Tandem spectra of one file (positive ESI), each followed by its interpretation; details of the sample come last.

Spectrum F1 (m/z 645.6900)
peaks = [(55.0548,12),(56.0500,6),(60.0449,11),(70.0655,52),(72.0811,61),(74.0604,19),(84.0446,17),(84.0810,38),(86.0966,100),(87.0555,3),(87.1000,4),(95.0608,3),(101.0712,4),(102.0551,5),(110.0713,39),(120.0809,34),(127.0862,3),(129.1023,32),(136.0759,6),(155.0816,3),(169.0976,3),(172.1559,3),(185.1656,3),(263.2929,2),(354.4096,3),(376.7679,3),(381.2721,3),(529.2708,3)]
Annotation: By mass alone: 136.0759 C8H10NO+, 129.1023 C6H13N2O+, 120.0809 C8H10N+, 110.0713 C5H8N3+, 86.0966 C5H12N+, 84.0810 C5H10N+, 84.0446 C4H6NO+, 74.0604 C3H8NO+, 72.0811 C4H10N+, 70.0655 C4H8N+, 60.0449 C2H6NO+, 56.0500 C3H6N+, 55.0548 C4H7+. No confident formula. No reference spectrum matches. Observed at 4.5 min.

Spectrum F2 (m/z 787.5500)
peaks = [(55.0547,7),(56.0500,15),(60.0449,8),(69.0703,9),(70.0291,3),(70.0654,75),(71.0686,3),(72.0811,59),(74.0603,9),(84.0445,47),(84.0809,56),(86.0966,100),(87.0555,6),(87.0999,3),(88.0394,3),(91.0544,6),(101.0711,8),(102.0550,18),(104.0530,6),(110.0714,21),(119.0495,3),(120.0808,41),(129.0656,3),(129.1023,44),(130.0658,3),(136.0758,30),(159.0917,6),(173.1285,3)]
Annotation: By mass alone: 159.0917 C10H11N2+, 136.0758 C8H10NO+, 129.1023 C6H13N2O+, 120.0808 C8H10N+, 110.0714 C5H8N3+, 102.0550 C4H8NO2+, 101.0711 C4H9N2O+, 91.0544 C7H7+, 87.0555 C3H7N2O+, 86.0966 C5H12N+, 84.0809 C5H10N+, 84.0445 C4H6NO+, 74.0603 C3H8NO+, 72.0811 C4H10N+, 70.0654 C4H8N+, 69.0703 C5H9+, 60.0449 C2H6NO+, 56.0500 C3H6N+, 55.0547 C4H7+. No confident formula. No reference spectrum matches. Observed at 4.5 min.

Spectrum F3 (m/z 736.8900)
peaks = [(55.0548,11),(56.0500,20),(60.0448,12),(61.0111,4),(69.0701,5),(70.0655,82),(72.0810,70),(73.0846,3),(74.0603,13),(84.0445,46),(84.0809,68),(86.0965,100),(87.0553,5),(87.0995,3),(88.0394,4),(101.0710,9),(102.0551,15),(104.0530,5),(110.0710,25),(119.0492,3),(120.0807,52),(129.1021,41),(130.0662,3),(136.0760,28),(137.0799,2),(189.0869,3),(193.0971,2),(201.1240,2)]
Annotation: By mass alone: 136.0760 C8H10NO+, 129.1021 C6H13N2O+, 120.0807 C8H10N+, 110.0710 C5H8N3+, 102.0551 C4H8NO2+, 101.0710 C4H9N2O+, 87.0553 C3H7N2O+, 86.0965 C5H12N+, 84.0809 C5H10N+, 84.0445 C4H6NO+, 74.0603 C3H8NO+, 72.0810 C4H10N+, 70.0655 C4H8N+, 60.0448 C2H6NO+, 56.0500 C3H6N+, 55.0548 C4H7+. No confident formula. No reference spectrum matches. Observed at 4.5 min.

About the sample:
Organism or sample type: Mus musculus
Mass spectrometer: Q Exactive
Study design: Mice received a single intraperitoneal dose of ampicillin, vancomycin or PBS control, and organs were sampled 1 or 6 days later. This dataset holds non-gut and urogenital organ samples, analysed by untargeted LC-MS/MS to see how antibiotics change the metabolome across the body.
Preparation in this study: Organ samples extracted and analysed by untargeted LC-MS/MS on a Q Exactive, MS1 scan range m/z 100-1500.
Sample: sex: female
Title: ABX 3D Mouse Plates 22-28
Keywords: 3DMouse
